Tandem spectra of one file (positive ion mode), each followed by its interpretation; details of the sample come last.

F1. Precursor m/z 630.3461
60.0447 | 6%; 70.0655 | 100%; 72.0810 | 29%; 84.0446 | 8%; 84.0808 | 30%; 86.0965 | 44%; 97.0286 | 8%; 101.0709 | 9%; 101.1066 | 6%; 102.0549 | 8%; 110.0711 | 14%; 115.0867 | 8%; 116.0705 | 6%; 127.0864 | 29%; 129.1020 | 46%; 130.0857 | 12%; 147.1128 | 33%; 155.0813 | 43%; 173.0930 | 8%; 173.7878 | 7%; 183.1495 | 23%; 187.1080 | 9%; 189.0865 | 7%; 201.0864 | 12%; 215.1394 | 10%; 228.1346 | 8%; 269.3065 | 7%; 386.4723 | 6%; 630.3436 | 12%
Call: Likely formula C27H47N7O10 ([M+H]+, ion C27H48N7O10+). (p = 0.81). RT 0.6 min.
Assigned peaks: m/z 60.0447 C2H6NO+; m/z 70.0655 C4H8N+; m/z 72.0810 C4H10N+; m/z 84.0446 C4H6NO+; m/z 84.0808 C5H10N+; m/z 86.0965 C5H12N+; m/z 97.0286 C5H5O2+; m/z 101.0709 C4H9N2O+; m/z 101.1066 C5H13N2+; m/z 102.0549 C4H8NO2+; m/z 110.0711 C5H8N3+; m/z 115.0867 C5H11N2O+; m/z 116.0705 C5H10NO2+; m/z 127.0864 C6H11N2O+; m/z 130.0857 C6H12NO2+; m/z 147.1128 C6H15N2O2+; m/z 155.0813 C7H11N2O2+; m/z 173.0930 C7H13N2O3+; m/z 183.1495 C10H19N2O+; m/z 187.1080 C8H15N2O3+; m/z 189.0865 C7H13N2O4+; m/z 201.0864 C8H13N2O4+; m/z 215.1394 C10H19N2O3+; m/z 228.1346 C10H18N3O3+; m/z 630.3436 precursor

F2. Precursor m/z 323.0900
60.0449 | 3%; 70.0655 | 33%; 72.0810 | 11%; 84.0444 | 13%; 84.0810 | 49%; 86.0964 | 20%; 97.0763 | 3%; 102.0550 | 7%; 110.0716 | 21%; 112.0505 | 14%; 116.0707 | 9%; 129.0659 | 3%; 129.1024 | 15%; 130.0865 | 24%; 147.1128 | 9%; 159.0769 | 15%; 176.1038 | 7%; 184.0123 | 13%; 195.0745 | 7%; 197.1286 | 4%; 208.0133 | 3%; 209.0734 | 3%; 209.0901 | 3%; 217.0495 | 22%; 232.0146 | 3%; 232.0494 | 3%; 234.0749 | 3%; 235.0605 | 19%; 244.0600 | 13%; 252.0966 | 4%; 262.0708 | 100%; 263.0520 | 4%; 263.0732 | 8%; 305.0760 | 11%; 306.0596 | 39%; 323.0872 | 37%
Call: Best ion formula, uncertain: C14H16ClN4O3+. (p = 0.63). RT 0.3 min.
Assigned peaks: m/z 70.0655 C4H8N+; m/z 72.0810 C4H10N+; m/z 84.0444 C4H6NO+; m/z 84.0810 C5H10N+; m/z 86.0964 C5H12N+; m/z 102.0550 C4H8NO2+; m/z 110.0716 C5H8N3+; m/z 112.0505 C4H6N3O+; m/z 116.0707 C5H10NO2+; m/z 130.0865 C6H12NO2+ (loss of C8H4ClN3O); m/z 159.0769 C6H11N2O3+ (loss of C8H5ClN2); m/z 217.0495 C7H10ClN4O2+ (loss of C7H6O); m/z 323.0872 precursor

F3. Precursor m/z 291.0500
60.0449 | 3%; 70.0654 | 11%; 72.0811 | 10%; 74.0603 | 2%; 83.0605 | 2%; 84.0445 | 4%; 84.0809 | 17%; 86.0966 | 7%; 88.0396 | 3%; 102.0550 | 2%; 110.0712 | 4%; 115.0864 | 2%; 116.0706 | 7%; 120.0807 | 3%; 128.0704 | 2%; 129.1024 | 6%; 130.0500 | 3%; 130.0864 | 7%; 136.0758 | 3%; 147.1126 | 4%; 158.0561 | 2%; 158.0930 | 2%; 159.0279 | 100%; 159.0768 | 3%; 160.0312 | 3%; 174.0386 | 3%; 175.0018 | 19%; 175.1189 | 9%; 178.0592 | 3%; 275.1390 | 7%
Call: Low-mass fragments fit 130.0864 C6H12NO2+, 116.0706 C5H10NO2+, 86.0966 C5H12N+, 84.0809 C5H10N+, 72.0811 C4H10N+, 70.0654 C4H8N+. Formula: undetermined. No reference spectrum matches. RT 0.4 min.

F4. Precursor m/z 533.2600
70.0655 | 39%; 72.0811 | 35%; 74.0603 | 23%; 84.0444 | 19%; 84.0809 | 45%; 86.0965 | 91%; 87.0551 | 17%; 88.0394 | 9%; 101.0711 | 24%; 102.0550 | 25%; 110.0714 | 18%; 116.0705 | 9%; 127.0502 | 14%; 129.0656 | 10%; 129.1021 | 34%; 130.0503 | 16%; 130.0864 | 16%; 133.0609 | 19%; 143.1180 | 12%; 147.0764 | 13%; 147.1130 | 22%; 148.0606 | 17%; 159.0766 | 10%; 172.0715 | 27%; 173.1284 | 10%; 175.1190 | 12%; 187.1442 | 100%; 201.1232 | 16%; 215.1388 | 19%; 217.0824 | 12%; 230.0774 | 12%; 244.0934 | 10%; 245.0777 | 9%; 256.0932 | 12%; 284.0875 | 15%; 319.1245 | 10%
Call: Low-mass fragments fit 173.1284 C8H17N2O2+, 172.0715 C6H10N3O3+, 159.0766 C6H11N2O3+, 148.0606 C5H10NO4+, 147.1130 C6H15N2O2+, 147.0764 C5H11N2O3+, 143.1180 C7H15N2O+, 130.0864 C6H12NO2+, 130.0503 C5H8NO3+, 129.0656 C5H9N2O2+, 127.0502 C5H7N2O2+, 116.0705 C5H10NO2+, 110.0714 C5H8N3+, 102.0550 C4H8NO2+, 101.0711 C4H9N2O+, 88.0394 C3H6NO2+, 87.0551 C3H7N2O+, 86.0965 C5H12N+, 84.0809 C5H10N+, 84.0444 C4H6NO+, 74.0603 C3H8NO+, 72.0811 C4H10N+, 70.0655 C4H8N+. Tentative formulas, best first: C26H37N4O8+ (100% of fragment height). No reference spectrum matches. RT 0.4 min.

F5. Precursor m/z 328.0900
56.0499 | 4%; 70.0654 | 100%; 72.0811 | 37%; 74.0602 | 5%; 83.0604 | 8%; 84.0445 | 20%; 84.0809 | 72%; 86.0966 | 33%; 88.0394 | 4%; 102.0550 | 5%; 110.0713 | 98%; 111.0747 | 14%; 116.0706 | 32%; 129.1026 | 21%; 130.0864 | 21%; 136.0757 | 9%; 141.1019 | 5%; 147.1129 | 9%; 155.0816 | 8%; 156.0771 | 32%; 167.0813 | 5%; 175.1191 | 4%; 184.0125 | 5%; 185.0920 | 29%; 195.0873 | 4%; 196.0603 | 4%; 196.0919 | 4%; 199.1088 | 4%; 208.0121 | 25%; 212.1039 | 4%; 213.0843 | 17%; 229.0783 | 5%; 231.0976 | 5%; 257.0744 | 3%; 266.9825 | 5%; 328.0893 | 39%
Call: Low-mass fragments fit 156.0771 C6H10N3O2+, 155.0816 C7H11N2O2+, 147.1129 C6H15N2O2+, 136.0757 C8H10NO+, 130.0864 C6H12NO2+, 116.0706 C5H10NO2+, 110.0713 C5H8N3+, 86.0966 C5H12N+, 84.0809 C5H10N+, 84.0445 C4H6NO+, 83.0604 C4H7N2+, 72.0811 C4H10N+, 70.0654 C4H8N+. Tentative formulas, best first: C9H19N3O8P+ (94% of fragment height). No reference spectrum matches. RT 0.4 min.

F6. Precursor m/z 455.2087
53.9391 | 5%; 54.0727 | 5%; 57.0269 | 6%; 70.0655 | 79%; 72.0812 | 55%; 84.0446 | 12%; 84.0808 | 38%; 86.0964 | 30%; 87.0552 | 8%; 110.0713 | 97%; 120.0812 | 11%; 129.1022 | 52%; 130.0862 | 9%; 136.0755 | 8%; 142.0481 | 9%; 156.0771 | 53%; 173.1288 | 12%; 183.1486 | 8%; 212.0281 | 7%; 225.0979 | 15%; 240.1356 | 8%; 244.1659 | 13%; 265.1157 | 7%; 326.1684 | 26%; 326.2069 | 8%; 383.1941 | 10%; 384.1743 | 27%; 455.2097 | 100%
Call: Best ion formula, uncertain: C18H32N4NaO8+. Another ion of the same compound would help confirm this. (p = 0.55). RT 0.7 min.
Assigned peaks: m/z 70.0655 C4H8N+; m/z 72.0812 C4H10N+; m/z 84.0446 C4H6NO+; m/z 84.0808 C5H10N+; m/z 86.0964 C5H12N+; m/z 87.0552 C3H7N2O+; m/z 110.0713 C5H8N3+; m/z 120.0812 C8H10N+; m/z 130.0862 C6H12NO2+; m/z 136.0755 C8H10NO+; m/z 142.0481 C4H9NNaO3+; m/z 156.0771 C6H10N3O2+; m/z 173.1288 C8H17N2O2+; m/z 183.1486 C10H19N2O+; m/z 212.0281 C5H7N3NaO5+; m/z 240.1356 C14H19NNaO+; m/z 244.1659 C11H22N3O3+; m/z 265.1157 C11H18N2NaO4+ (loss of C7H14N2O4); m/z 326.1684 C13H25N3NaO5+ (loss of C5H7NO3); m/z 326.2069 C16H28N3O4+ (loss of C2H4NNaO4); m/z 383.1941 C17H27N4O6+ (loss of CH5NaO2); m/z 384.1743 C15H27N3NaO7+ (loss of C3H5NO); m/z 455.2097 precursor

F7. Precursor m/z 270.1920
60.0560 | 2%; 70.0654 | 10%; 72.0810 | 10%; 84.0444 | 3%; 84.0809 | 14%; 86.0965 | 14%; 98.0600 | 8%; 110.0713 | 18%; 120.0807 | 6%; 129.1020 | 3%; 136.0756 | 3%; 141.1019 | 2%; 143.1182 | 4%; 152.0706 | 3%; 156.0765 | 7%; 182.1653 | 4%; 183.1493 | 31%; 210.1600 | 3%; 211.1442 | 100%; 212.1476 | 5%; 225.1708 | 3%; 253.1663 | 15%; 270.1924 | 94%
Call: Tentatively cyclo(L-Leu-Arg), CC(C)CC1NC(=O)C(CCCNC(=N)N)NC1=O or a related isomer (C12H23N5O2, [M+H]+). Class: Carboxylic acids and derivatives. (p = 0.50). RT 0.6 min.
Assigned peaks: m/z 70.0654 C4H8N+; m/z 72.0810 C4H10N+ (loss of C8H14N4O2); m/z 84.0809 C5H10N+ (loss of C7H14N4O2); m/z 86.0965 C5H12N+ (loss of C7H12N4O2); m/z 98.0600 C5H8NO+ (loss of C7H16N4O); m/z 110.0713 C5H8N3+ (loss of C7H16N2O2); m/z 120.0807 C8H10N+ (loss of C4H14N4O2); m/z 143.1182 C7H15N2O+ (loss of C5H9N3O); m/z 156.0765 C6H10N3O2+ (loss of C6H14N2); m/z 182.1653 C10H20N3+ (loss of C2H4N2O2); m/z 183.1493 C10H19N2O+ (loss of C2H5N3O); m/z 211.1442 C11H19N2O2+ (loss of CH5N3); m/z 253.1663 C12H21N4O2+ (loss of NH3); m/z 270.1924 precursor
Chance of each structure for C12H23N5O2 [M+H]+: 0.36 cyclo(L-Leu-Arg), CC(C)CC1NC(=O)C(CCCNC(=N)N)NC1=O; 0.08 CCC(C)C1NC(=O)C(CCCNC(=N)N)NC1=O (in silico); 0.56 none of these

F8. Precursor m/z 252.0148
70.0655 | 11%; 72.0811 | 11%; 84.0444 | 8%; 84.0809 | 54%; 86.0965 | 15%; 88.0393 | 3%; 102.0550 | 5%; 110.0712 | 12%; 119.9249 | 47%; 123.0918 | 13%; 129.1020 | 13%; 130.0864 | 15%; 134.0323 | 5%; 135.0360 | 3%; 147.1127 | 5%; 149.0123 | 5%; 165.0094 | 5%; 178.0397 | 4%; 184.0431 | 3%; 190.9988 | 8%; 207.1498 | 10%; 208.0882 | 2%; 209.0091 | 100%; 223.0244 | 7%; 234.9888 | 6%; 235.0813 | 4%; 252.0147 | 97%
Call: Precursor loses HNCO to 209.0091. Formula: undetermined. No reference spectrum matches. RT 0.2 min.

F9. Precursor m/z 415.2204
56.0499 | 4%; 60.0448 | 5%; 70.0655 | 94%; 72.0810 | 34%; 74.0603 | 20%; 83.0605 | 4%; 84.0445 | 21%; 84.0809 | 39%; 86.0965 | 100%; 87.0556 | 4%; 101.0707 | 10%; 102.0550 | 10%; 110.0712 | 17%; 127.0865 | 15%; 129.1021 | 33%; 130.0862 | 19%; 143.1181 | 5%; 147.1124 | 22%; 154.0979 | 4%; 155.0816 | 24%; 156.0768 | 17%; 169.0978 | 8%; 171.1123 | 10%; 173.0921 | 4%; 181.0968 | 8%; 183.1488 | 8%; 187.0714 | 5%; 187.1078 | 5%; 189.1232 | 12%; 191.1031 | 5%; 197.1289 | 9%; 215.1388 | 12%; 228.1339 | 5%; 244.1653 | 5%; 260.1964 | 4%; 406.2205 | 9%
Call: Best ion formula, uncertain: C18H31N4O7+. (p = 0.77). RT 0.7 min.
Assigned peaks: m/z 60.0448 C2H6NO+; m/z 70.0655 C4H8N+; m/z 72.0810 C4H10N+; m/z 74.0603 C3H8NO+; m/z 83.0605 C4H7N2+; m/z 84.0445 C4H6NO+; m/z 84.0809 C5H10N+; m/z 86.0965 C5H12N+; m/z 101.0707 C4H9N2O+; m/z 102.0550 C4H8NO2+; m/z 110.0712 C5H8N3+; m/z 127.0865 C6H11N2O+; m/z 130.0862 C6H12NO2+; m/z 143.1181 C7H15N2O+; m/z 147.1124 C6H15N2O2+; m/z 155.0816 C7H11N2O2+; m/z 156.0768 C6H10N3O2+; m/z 169.0978 C8H13N2O2+; m/z 171.1123 C8H15N2O2+; m/z 173.0921 C7H13N2O3+; m/z 181.0968 C9H13N2O2+; m/z 183.1488 C10H19N2O+; m/z 187.0714 C7H11N2O4+; m/z 187.1078 C8H15N2O3+; m/z 189.1232 C8H17N2O3+; m/z 191.1031 C7H15N2O4+; m/z 197.1289 C10H17N2O2+; m/z 215.1388 C10H19N2O3+; m/z 228.1339 C10H18N3O3+ (loss of C8H13NO4); m/z 244.1653 C11H22N3O3+ (loss of C7H9NO4)

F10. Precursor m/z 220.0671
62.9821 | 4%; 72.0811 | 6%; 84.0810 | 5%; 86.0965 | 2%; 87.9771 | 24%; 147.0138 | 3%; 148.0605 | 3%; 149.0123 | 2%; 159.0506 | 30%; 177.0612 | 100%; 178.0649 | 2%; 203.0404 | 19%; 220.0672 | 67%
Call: Precursor loses NH3 to 203.0404, HNCO to 177.0612. Formula: undetermined. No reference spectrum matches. RT 0.2 min.

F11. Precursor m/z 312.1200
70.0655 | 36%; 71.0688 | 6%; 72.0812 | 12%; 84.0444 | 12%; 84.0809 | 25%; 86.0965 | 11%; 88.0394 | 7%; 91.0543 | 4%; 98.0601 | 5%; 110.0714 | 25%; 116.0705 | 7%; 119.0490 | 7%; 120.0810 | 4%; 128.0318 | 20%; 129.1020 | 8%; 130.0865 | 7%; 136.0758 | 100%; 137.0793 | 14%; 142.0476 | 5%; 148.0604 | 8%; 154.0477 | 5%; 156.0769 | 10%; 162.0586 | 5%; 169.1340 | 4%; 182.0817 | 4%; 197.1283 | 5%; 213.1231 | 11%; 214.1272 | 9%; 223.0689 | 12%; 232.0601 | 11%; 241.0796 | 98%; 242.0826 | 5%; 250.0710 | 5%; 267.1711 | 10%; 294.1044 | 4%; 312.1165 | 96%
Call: Low-mass fragments fit 156.0769 C6H10N3O2+, 148.0604 C5H10NO4+, 136.0758 C8H10NO+, 130.0865 C6H12NO2+, 116.0705 C5H10NO2+, 110.0714 C5H8N3+, 98.0601 C5H8NO+, 88.0394 C3H6NO2+, 86.0965 C5H12N+, 84.0809 C5H10N+, 84.0444 C4H6NO+, 72.0812 C4H10N+, 70.0655 C4H8N+. Formula: undetermined. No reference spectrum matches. RT 0.4 min.

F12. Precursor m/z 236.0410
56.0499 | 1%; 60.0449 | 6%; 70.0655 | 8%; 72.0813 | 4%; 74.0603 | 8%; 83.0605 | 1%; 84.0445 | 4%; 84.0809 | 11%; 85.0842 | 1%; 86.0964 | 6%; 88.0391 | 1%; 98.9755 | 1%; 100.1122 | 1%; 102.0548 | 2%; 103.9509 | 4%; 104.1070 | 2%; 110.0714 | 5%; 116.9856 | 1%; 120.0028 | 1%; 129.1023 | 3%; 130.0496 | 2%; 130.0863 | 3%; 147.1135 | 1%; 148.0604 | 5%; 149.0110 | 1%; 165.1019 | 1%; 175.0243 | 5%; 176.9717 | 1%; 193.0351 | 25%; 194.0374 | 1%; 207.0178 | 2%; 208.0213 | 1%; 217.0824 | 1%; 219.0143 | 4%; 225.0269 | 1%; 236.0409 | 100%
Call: Precursor loses NH3 to 219.0143, HNCO to 193.0351. Low-mass fragments fit 148.0604 C5H10NO4+, 130.0496 C5H8NO3+, 102.0548 C4H8NO2+, 74.0603 C3H8NO+, 60.0449 C2H6NO+. Tentative formulas, best first: C8H14NO3S2+ (76% of fragment height). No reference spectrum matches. RT 0.2 min.

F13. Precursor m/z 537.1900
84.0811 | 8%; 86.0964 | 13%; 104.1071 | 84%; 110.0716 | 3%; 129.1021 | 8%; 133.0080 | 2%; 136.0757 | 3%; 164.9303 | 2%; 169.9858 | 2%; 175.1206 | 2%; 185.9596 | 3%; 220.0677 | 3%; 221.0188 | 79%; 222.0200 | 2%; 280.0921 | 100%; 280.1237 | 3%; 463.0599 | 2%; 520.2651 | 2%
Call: Low-mass fragments fit 104.1071 C5H14NO+, 86.0964 C5H12N+, 84.0811 C5H10N+. Formula: undetermined. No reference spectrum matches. RT 0.3 min.

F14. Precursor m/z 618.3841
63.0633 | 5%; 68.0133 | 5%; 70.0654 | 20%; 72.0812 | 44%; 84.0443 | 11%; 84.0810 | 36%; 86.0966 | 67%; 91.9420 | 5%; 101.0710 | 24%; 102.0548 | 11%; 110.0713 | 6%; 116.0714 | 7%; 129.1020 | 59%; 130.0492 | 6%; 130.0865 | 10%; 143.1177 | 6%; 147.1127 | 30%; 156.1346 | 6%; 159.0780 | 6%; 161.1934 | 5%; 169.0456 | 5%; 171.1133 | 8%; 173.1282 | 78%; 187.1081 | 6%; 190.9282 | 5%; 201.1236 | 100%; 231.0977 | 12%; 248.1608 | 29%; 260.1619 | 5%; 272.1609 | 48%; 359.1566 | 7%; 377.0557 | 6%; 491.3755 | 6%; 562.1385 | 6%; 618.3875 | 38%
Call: Low-mass fragments fit 171.1133 C8H15N2O2+, 147.1127 C6H15N2O2+, 143.1177 C7H15N2O+, 130.0865 C6H12NO2+, 110.0713 C5H8N3+, 102.0548 C4H8NO2+, 101.0710 C4H9N2O+, 86.0966 C5H12N+, 84.0810 C5H10N+, 84.0443 C4H6NO+, 72.0812 C4H10N+, 70.0654 C4H8N+, 68.0133 C3H2NO+. Formula: undetermined. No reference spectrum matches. RT 0.7 min.

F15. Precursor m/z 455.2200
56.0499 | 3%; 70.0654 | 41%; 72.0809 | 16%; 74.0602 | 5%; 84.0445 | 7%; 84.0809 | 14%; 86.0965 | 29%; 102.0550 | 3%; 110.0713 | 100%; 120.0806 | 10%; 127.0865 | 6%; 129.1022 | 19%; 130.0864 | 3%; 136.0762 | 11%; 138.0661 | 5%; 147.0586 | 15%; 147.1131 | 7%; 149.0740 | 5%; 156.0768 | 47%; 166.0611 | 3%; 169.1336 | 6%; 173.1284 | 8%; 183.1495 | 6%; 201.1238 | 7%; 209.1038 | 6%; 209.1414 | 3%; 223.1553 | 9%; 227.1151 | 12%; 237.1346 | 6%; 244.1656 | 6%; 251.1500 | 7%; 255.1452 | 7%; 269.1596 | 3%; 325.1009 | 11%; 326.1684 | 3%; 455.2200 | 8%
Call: Low-mass fragments fit 173.1284 C8H17N2O2+, 169.1336 C9H17N2O+, 156.0768 C6H10N3O2+, 147.1131 C6H15N2O2+, 138.0661 C6H8N3O+, 136.0762 C8H10NO+, 127.0865 C6H11N2O+, 120.0806 C8H10N+, 110.0713 C5H8N3+, 86.0965 C5H12N+, 84.0809 C5H10N+, 84.0445 C4H6NO+, 74.0602 C3H8NO+, 72.0809 C4H10N+, 70.0654 C4H8N+. Formula: undetermined. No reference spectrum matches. RT 0.5 min.

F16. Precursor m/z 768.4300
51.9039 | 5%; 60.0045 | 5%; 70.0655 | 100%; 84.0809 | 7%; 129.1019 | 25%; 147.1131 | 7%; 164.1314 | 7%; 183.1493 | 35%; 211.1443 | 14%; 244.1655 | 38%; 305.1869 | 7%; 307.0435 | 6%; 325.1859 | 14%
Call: Low-mass fragments fit 147.1131 C6H15N2O2+, 84.0809 C5H10N+, 70.0655 C4H8N+. Formula: undetermined. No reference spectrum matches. RT 0.7 min.

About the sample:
Source: Mus musculus
Instrument: Q Exactive
Extract: methanol-water (1:1)
Method: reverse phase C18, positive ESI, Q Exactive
Material: caecum
Dataset: ABX 3D Mouse Plates 1-16
